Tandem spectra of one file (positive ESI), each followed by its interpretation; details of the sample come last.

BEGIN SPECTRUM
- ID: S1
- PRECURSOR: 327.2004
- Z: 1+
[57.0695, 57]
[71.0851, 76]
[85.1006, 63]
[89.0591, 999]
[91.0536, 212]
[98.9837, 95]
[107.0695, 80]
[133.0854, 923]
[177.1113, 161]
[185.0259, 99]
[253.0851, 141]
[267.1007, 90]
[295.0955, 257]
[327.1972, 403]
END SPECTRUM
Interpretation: Likely heptaethylene glycol, OCCOCCOCCOCCOCCOCCOCCO or a close isomer (C14H30O8, [M+H]+). (p = 0.82). Eluted at 13 s.
Chance of each structure for C14H30O8 [M+H]+: heptaethylene glycol, OCCOCCOCCOCCOCCOCCOCCO (0.44) | not listed (0.56)
Peaks: m/z 57.0695 C4H9+ | m/z 71.0851 C5H11+ | m/z 85.1006 C6H13+ | m/z 89.0591 C4H9O2+ | m/z 91.0536 C7H7+ | m/z 107.0695 C4H11O3+ | m/z 133.0854 C6H13O3+ | m/z 177.1113 C8H17O4+ | m/z 327.1972 C14H31O8+ (precursor)

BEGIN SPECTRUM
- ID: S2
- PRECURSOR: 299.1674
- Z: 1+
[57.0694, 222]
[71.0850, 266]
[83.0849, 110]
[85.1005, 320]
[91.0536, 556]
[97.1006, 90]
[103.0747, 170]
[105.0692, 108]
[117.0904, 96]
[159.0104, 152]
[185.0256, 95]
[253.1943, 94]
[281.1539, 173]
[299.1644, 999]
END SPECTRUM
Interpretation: Candidate ion formulas, none certain: C16H27O3S+ (score 0.83, explains 83%). Assuming C16H27O3S+: fragments: 185.0256 C8H9O3S+, 159.0104 C6H7O3S+, 117.0904 C6H13O2+, 105.0692 C8H9+, 103.0747 C5H11O2+, 97.1006 C7H13+, 91.0536 C7H7+, 85.1005 C6H13+, 83.0849 C6H11+, 71.0850 C5H11+, 57.0694 C4H9+. Eluted at 14 s.

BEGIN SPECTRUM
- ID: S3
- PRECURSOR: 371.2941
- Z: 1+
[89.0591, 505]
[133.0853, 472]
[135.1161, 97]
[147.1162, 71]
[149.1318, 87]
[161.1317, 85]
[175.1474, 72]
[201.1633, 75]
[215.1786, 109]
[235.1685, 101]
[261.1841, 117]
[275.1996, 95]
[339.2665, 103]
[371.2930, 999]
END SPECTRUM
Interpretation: Likely Methyl Deoxycholate, COC(=O)CCC(C)C1CCC2C3CCC4CC(O)CCC4(C)C3CC(O)C12C or a close isomer (C25H42O4, [M+H-2H2O]+). Likely class: Steroids and steroid derivatives. (p = 0.74). Eluted at 14 s.
Chance of each structure for C25H42O4 [M+H-2H2O]+: Methyl Deoxycholate, COC(=O)CCC(C)C1CCC2C3CCC4CC(O)CCC4(C)C3CC(O)C12C (0.12) | COC(=O)CCC(C)C1CCC2C3C(O)CC4CC(O)CCC4(C)C3CCC12C (0.04) | not listed (0.84)
Peaks: m/z 135.1161 C10H15+ | m/z 147.1162 C11H15+ | m/z 149.1318 C11H17+ | m/z 161.1317 C12H17+ | m/z 175.1474 C13H19+ | m/z 201.1633 C15H21+ | m/z 215.1786 C16H23+ | m/z 235.1685 C15H23O2+ | m/z 261.1841 C17H25O2+ | m/z 275.1996 C18H27O2+ (loss of C7H12) | m/z 339.2665 C24H35O+ (loss of CH4O) | m/z 371.2930 C25H39O2+ (precursor)

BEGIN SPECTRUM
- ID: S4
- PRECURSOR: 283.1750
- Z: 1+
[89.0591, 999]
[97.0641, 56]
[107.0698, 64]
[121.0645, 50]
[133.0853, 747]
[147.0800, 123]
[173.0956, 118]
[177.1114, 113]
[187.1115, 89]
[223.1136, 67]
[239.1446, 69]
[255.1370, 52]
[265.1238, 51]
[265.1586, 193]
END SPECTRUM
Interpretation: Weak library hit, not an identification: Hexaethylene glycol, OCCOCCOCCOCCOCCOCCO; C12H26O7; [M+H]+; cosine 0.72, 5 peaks. Candidate ion formulas, none certain: C12H27O7+ (score 0.57, explains 56%). The first would be C12H26O7 as [M+H]+. Assuming C12H27O7+: peaks explained: 177.1114 C8H17O4+, 147.0800 C10H11O+, 133.0853 C6H13O3+, 121.0645 C8H9O+, 107.0698 C4H11O3+, 97.0641 C6H9O+, 89.0591 C4H9O2+. Eluted at 17 s.

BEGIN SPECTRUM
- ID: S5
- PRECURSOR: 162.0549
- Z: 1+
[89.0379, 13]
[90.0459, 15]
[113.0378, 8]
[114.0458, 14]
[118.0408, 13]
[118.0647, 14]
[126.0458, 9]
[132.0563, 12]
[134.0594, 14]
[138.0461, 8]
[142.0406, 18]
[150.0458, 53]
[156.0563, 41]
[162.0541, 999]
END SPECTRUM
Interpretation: The ion is C9H8NO2+. Eluted at 17 s.

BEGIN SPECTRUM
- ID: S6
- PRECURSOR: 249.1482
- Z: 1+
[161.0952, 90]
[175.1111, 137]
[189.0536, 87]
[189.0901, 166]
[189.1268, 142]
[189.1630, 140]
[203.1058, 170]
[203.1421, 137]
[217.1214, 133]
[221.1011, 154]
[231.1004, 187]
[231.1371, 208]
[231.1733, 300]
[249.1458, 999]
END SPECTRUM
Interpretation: Mass differences fit H2O to 231.1371, CH2O2 to 203.1421, C2H6O to 203.1058, C2H4O2 to 189.1268. Eluted at 18 s.

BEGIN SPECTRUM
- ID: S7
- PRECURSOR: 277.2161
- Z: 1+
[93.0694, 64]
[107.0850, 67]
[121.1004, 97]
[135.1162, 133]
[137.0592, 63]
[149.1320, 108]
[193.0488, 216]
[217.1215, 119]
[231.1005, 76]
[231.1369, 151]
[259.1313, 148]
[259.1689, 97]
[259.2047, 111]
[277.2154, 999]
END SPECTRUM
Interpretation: The ion is C18H29O2+. (p = 0.97). Eluted at 24 s.
Peaks: m/z 93.0694 C7H9+ | m/z 107.0850 C8H11+ | m/z 121.1004 C9H13+ | m/z 135.1162 C10H15+ | m/z 137.0592 C8H9O2+ | m/z 149.1320 C11H17+ | m/z 259.2047 C18H27O+ (loss of H2O) | m/z 277.2154 C18H29O2+ (precursor)

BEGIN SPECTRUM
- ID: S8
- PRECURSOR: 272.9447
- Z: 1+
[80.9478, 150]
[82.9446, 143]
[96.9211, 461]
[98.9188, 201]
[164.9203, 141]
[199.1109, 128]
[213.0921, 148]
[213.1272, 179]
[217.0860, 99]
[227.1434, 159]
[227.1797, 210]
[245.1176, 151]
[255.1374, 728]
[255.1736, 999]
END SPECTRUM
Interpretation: Reads as inorganic or metal-containing ion. A better scan would help confirm this. (p = 0.78). Eluted at 35 s.

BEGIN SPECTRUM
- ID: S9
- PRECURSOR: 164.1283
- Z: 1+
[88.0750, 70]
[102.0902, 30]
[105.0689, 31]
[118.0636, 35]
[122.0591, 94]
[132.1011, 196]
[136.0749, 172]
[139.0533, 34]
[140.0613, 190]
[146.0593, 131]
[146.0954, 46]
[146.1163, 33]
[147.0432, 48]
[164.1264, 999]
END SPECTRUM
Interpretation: [M]+ of C7H18NO3; best candidate, uncertain: tris(2-hydroxyethyl)-methylazanium, C[N+](CCO)(CCO)CCO. Eluted at 38 s.

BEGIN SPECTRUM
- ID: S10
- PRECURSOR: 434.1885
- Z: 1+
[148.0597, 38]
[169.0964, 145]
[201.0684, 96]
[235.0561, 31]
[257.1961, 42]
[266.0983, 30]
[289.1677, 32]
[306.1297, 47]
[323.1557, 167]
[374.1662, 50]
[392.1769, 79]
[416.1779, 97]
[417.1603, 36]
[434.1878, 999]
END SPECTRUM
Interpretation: Mass differences fit NH3 to 417.1603, C2H2O to 392.1769, C2H4O2 to 374.1662. Fragments with one fitting formula: 169.0964 C8H13N2O2+, 148.0597 C5H10NO4+. Eluted at 39 s.

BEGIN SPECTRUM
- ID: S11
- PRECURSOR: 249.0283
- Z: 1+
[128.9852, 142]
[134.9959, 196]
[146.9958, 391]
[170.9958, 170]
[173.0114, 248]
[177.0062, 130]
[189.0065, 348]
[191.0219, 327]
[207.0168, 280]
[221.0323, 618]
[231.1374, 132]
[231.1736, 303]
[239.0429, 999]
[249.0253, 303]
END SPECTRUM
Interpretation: Mass differences fit CO to 221.0323, C2H2O to 207.0168, C2H4O2 to 189.0065. Eluted at 43 s.

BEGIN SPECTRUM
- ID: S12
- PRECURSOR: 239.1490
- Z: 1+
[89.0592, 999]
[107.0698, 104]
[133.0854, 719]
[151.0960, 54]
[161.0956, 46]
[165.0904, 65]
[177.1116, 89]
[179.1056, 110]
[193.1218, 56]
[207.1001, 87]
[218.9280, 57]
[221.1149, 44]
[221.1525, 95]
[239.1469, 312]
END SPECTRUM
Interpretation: Likely pentaethylene glycol, OCCOCCOCCOCCOCCO or a close isomer (C10H22O6, [M+H]+). Likely class: Organooxygen compounds. (p = 0.77). Eluted at 46 s.
Chance of each structure for C10H22O6 [M+H]+: pentaethylene glycol, OCCOCCOCCOCCOCCO (0.48) | not listed (0.52)
Peaks: m/z 89.0592 C4H9O2+ | m/z 107.0698 C4H11O3+ | m/z 133.0854 C6H13O3+ | m/z 151.0960 C6H15O4+ (loss of C4H8O2) | m/z 177.1116 C8H17O4+ (loss of C2H6O2) | m/z 239.1469 C10H23O6+ (precursor)

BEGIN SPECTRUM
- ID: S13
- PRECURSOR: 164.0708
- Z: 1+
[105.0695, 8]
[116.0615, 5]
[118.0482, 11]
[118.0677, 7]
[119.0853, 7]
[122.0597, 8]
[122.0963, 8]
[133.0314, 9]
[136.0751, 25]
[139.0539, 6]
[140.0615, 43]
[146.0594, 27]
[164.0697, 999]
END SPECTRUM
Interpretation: Best ion formula, uncertain: C9H10NO2+. Eluted at 48 s.

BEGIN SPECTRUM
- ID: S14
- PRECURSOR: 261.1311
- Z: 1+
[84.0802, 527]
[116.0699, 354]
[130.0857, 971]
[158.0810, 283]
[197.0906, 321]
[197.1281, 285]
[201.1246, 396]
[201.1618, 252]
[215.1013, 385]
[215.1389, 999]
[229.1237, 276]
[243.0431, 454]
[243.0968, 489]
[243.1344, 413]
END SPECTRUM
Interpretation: Fragments with one fitting formula: 130.0857 C6H12NO2+, 116.0699 C5H10NO2+, 84.0802 C5H10N+. Possible markers: 84.0802 (lysine or pipecolate immonium). Eluted at 48 s.

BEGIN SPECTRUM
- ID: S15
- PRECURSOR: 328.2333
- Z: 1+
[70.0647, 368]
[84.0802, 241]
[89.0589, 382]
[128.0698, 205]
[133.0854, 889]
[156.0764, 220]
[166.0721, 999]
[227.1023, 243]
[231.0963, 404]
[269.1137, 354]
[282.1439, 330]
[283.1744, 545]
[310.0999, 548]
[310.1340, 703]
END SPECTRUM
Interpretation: Best ion formula, uncertain: C14H34NO7+. A better scan would help confirm this. Eluted at 48 s.

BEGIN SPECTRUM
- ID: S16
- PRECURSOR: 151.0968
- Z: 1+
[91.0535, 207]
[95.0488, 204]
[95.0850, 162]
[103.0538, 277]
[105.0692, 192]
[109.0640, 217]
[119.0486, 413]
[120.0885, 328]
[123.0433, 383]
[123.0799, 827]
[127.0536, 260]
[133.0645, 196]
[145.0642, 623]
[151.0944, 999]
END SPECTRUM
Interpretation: The ion is C6H15O4+. A better scan would help confirm this. Eluted at 61 s.

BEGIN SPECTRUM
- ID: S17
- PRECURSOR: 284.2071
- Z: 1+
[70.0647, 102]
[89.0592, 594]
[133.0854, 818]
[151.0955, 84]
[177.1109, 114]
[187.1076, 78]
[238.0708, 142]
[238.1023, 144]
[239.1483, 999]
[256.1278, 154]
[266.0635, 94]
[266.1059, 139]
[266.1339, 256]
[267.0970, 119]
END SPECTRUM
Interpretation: C12H30NO6+; most likely C12H26O6 as [M+NH4]+. No structure assigned. Likely class: Organooxygen compounds. (p = 0.87). Eluted at 62 s.
Chance of each structure for C12H26O6 [M+NH4]+: 3,6,9,12,15-Pentaoxaheptadecan-1-ol, CCOCCOCCOCCOCCOCCO (0.41) | not listed (0.59)
Peaks: m/z 89.0592 C4H9O2+ | m/z 133.0854 C6H13O3+ | m/z 151.0955 C6H15O4+ | m/z 239.1483 C10H23O6+ (loss of C2H7N)

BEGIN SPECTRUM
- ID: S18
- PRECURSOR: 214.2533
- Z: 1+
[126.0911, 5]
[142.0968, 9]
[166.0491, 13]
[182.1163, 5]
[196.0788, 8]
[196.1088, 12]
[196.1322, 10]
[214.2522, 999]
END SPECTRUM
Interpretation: Best ion formula, uncertain: C14H32N+. Eluted at 63 s.

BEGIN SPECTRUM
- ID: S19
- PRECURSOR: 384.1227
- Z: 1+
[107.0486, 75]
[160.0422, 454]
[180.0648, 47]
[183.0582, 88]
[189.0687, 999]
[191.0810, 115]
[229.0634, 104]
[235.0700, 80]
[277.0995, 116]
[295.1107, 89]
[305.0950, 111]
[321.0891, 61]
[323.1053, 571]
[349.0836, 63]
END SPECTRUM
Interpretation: Tentatively amoxicilloic acid, CC1(C)SC(C(NC(=O)C(N)c2ccc(O)cc2)C(=O)O)NC1C(=O)O or a related isomer (C16H21N3O6S, [M+H]+). (p = 0.56). Eluted at 65 s.
Chance of each structure for C16H21N3O6S [M+H]+: amoxicilloic acid, CC1(C)SC(C(NC(=O)C(N)c2ccc(O)cc2)C(=O)O)NC1C(=O)O (0.56) | not listed (0.44)
Peaks: m/z 107.0486 C7H7O+ | m/z 160.0422 C6H10NO2S+ | m/z 180.0648 C9H10NO3+ | m/z 183.0582 C8H11N2OS+ | m/z 191.0810 C10H11N2O2+ | m/z 229.0634 C9H13N2O3S+ | m/z 235.0700 C11H11N2O4+ | m/z 277.0995 C14H17N2O2S+ | m/z 295.1107 C14H19N2O3S+ (loss of C2H3NO3) | m/z 305.0950 C15H17N2O3S+ (loss of CH5NO3) | m/z 321.0891 C15H17N2O4S+ (loss of CH5NO2) | m/z 323.1053 C15H19N2O4S+ (loss of CH3NO2) | m/z 349.0836 C16H17N2O5S+ (loss of H2O + NH3)

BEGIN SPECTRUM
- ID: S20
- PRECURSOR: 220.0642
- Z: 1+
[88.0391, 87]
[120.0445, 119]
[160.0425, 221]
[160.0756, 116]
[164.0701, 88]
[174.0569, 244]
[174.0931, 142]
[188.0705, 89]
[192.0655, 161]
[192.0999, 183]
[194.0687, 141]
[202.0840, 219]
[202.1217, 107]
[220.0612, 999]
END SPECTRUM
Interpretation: Mass differences fit CH2O2 to 174.0569, C2H4O2 to 160.0425. Fragments with one fitting formula: 88.0391 C3H6NO2+. Eluted at 66 s.

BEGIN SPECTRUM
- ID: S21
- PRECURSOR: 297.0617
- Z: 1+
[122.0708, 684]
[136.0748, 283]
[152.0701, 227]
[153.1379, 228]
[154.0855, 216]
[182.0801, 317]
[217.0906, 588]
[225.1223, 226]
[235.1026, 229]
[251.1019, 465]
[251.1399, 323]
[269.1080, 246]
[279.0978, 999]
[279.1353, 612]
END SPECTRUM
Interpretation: Fragments with one fitting formula: 154.0855 C8H12NO2+, 152.0701 C8H10NO2+, 136.0748 C8H10NO+. Possible markers: 136.0748 (tyrosine immonium). Eluted at 68 s.

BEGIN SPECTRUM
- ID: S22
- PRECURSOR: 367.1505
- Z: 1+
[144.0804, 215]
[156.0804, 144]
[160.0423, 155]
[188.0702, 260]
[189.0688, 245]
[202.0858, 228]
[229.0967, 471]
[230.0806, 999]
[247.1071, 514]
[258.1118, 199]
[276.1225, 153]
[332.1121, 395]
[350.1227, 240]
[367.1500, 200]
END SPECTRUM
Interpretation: Likely 1-beta-D-Glucopyranosyl-L-tryptophan, NC(Cc1cn(C2OC(CO)C(O)C(O)C2O)c2ccccc12)C(=O)O or a close isomer (C17H22N2O7, [M+H]+). (p = 0.73). Eluted at 71 s.
Chance of each structure for C17H22N2O7 [M+H]+: Tryptophan 2-C-mannoside, NC(Cc1c(C2OC(CO)C(O)C(O)C2O)[nH]c2ccccc12)C(=O)O (0.30) | O=C(O)C1Cc2c([nH]c3ccccc23)C(C(O)C(O)C(O)C(O)CO)N1 (0.12) | 1-beta-D-Glucopyranosyl-L-tryptophan, NC(Cc1cn(C2OC(CO)C(O)C(O)C2O)c2ccccc12)C(=O)O (0.10) | not listed (0.48)
Peaks: m/z 144.0804 C10H10N+ | m/z 156.0804 C11H10N+ | m/z 188.0702 C11H10NO2+ | m/z 189.0688 C15H9+ | m/z 202.0858 C12H12NO2+ | m/z 229.0967 C13H13N2O2+ | m/z 230.0806 C13H12NO3+ | m/z 247.1071 C13H15N2O3+ | m/z 258.1118 C15H16NO3+ | m/z 276.1225 C15H18NO4+ (loss of C2H5NO3) | m/z 332.1121 C17H18NO6+ (loss of H2O + NH3) | m/z 350.1227 C17H20NO7+ (loss of NH3) | m/z 367.1500 C17H23N2O7+ (precursor)

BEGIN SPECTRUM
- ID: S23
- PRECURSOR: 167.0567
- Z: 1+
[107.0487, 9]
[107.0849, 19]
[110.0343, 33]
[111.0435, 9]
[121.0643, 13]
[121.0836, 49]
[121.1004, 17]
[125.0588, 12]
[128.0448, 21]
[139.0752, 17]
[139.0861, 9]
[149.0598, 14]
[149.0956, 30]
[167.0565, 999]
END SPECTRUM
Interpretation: The ion is C6H7N4O2+. Eluted at 75 s.

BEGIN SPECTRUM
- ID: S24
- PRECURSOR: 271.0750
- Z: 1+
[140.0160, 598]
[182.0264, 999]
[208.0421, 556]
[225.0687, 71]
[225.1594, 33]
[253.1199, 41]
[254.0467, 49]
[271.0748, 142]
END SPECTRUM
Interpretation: [M+H]+ of C11H14N2O4S, probably 3-(Cystein-S-yl)paracetamol, CC(=O)Nc1ccc(O)c(SCC(N)C(=O)O)c1. Likely class: Carboxylic acids and derivatives. (p = 0.75). Eluted at 80 s.
Chance of each structure for C11H14N2O4S [M+H]+: 3-(Cystein-S-yl)paracetamol, CC(=O)Nc1ccc(O)c(SCC(N)C(=O)O)c1 (0.75) | not listed (0.25)
Peaks: m/z 140.0160 C6H6NOS+ | m/z 182.0264 C8H8NO2S+ (loss of C3H7NO2) | m/z 208.0421 C10H10NO2S+ (loss of CH5NO2) | m/z 225.0687 C10H13N2O2S+ (loss of CH2O2) | m/z 254.0467 C11H12NO4S+ (loss of NH3) | m/z 271.0748 C11H15N2O4S+ (precursor)

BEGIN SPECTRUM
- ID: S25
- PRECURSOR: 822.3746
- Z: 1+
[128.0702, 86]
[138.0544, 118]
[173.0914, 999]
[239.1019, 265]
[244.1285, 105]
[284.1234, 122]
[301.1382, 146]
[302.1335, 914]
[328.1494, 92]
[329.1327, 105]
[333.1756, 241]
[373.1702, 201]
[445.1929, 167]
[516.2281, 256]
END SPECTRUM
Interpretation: Best ion formula, uncertain: C33H56N7O17+. (p = 0.69). Eluted at 81 s.
Peaks: m/z 128.0702 C6H10NO2+ | m/z 138.0544 C7H8NO2+ | m/z 173.0914 C7H13N2O3+ | m/z 239.1019 C11H15N2O4+ | m/z 301.1382 C13H21N2O6+ | m/z 302.1335 C12H20N3O6+ | m/z 329.1327 C14H21N2O7+ | m/z 333.1756 C13H25N4O6+ | m/z 373.1702 C15H25N4O7+ | m/z 516.2281 C21H34N5O10+

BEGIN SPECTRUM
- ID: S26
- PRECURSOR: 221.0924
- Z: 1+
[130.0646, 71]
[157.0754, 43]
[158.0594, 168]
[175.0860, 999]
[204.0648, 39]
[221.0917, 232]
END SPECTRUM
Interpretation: [M+H]+ of C11H12N2O3; best candidate, uncertain: Oxindolylalanine, NC(CC1C(=O)Nc2ccccc21)C(=O)O. Likely class: Indoles and derivatives. (p = 0.64). Eluted at 82 s.
Chance of each structure for C11H12N2O3 [M+H]+: Oxindolylalanine, NC(CC1C(=O)Nc2ccccc21)C(=O)O (0.64) | O=C(O)C1CC2c3ccccc3NOC2N1 (0.04) | 2-(3-amino-2-oxo-3,4-dihydro-1H-quinolin-4-yl)acetic acid, NC1C(=O)Nc2ccccc2C1CC(=O)O (0.04) | O=C(O)C1CC2(O)c3ccccc3NC2N1 (0.03) | not listed (0.25)
Peaks: m/z 130.0646 C9H8N+ (loss of C2H5NO3) | m/z 157.0754 C10H9N2+ (loss of CH2O2 + H2O) | m/z 158.0594 C10H8NO+ (loss of CH5NO2) | m/z 175.0860 C10H11N2O+ (loss of CH2O2) | m/z 221.0917 C11H13N2O3+ (precursor)

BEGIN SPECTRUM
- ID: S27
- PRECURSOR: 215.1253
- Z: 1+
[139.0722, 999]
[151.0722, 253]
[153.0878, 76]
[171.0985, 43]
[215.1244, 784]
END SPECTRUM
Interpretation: Tentatively 2-N,4-N-bis(methoxymethyl)-1,3,5-triazine-2,4,6-triamine, COCNc1nc(N)nc(NCOC)n1 or a related isomer (C7H14N6O2, [M+H]+). (p = 0.51). Eluted at 85 s.
Chance of each structure for C7H14N6O2 [M+H]+: 2-N,2-N-bis(methoxymethyl)-1,3,5-triazine-2,4,6-triamine, COCN(COC)c1nc(N)nc(N)n1 (0.30) | 2-N,4-N-bis(methoxymethyl)-1,3,5-triazine-2,4,6-triamine, COCNc1nc(N)nc(NCOC)n1 (0.30) | not listed (0.40)

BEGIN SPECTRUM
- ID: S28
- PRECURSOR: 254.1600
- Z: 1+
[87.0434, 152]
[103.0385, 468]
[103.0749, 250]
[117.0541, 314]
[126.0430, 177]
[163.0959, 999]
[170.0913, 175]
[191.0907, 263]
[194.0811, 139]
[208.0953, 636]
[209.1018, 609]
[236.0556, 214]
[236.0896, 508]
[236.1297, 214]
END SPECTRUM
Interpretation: C10H24NO6+; most likely C10H20O6 as [M+NH4]+. No structure assigned. A better scan would help confirm this. (p = 0.72). Eluted at 95 s.
Peaks: m/z 87.0434 C4H7O2+ | m/z 103.0385 C4H7O3+ | m/z 103.0749 C5H11O2+ | m/z 117.0541 C5H9O3+ | m/z 163.0959 C7H15O4+ (loss of C3H9NO2) | m/z 191.0907 C8H15O5+ (loss of C2H9NO) | m/z 209.1018 C8H17O6+ (loss of C2H7N)

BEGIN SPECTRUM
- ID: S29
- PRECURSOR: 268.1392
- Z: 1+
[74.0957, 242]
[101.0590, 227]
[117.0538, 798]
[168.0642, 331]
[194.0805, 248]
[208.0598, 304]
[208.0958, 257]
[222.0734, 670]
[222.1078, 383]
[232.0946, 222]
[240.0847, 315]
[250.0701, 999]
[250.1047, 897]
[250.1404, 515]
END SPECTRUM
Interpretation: Best ion formula, uncertain: C10H22NO7+. This spectrum alone may not be enough to confirm it. Eluted at 96 s.

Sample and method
Source given for the study: environmental samples
Acquired on: LTQ Orbitrap Elite
Study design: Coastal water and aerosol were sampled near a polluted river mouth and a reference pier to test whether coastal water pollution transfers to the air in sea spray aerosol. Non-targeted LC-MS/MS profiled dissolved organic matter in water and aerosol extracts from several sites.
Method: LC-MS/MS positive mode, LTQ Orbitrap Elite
Site: Tijuana River
Setting: river water (Tijuana River)
Latitude and longitude as deposited: 32.55 N, 117.08 W
Material: seawater or river water
Extract: PPL solid-phase extraction
Data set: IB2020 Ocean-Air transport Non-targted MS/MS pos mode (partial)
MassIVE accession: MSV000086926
